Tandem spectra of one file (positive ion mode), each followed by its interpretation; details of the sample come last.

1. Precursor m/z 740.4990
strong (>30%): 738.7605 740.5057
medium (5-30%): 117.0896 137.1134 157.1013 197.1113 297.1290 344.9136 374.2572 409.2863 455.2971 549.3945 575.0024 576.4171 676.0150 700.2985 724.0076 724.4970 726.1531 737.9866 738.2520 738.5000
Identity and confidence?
No formula scored well. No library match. It comes off at 10.2 min.

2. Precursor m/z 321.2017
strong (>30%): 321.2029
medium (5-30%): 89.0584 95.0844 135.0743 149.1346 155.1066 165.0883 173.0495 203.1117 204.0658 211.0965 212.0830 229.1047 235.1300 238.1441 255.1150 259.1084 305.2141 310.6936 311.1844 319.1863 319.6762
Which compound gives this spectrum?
Low-mass fragments fit 155.1066 C9H15O2+. No formula scored well. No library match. It comes off at 4.4 min.

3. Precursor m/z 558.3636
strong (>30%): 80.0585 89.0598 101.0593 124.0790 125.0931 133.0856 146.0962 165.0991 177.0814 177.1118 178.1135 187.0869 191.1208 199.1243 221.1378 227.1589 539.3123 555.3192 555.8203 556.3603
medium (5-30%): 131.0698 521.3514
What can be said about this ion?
Best ion formula, uncertain: C29H52NO9+. It comes off at 4.1 min.

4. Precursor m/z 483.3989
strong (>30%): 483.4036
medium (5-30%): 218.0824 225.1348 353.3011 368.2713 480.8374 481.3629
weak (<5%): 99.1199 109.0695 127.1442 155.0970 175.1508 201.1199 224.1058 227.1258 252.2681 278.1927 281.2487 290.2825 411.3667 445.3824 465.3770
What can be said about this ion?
No formula scored well. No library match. It comes off at 8.6 min.

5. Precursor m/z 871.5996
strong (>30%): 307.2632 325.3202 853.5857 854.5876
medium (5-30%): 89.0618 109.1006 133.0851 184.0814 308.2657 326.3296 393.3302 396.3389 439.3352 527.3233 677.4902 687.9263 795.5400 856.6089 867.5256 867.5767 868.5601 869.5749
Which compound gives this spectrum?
Losses from the precursor: H2O to 853.5857. Low-mass fragments fit 133.0851 C6H13O3+, 109.1006 C8H13+. No formula scored well. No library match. It comes off at 5.9 min.

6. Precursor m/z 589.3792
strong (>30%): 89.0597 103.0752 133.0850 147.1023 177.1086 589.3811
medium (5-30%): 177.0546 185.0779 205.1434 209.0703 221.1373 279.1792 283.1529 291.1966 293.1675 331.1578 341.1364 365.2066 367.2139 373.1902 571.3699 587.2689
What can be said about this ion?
Best ion formula, uncertain: C27H57O13+. Another ion of the same compound would help confirm this. It comes off at 3.2 min.
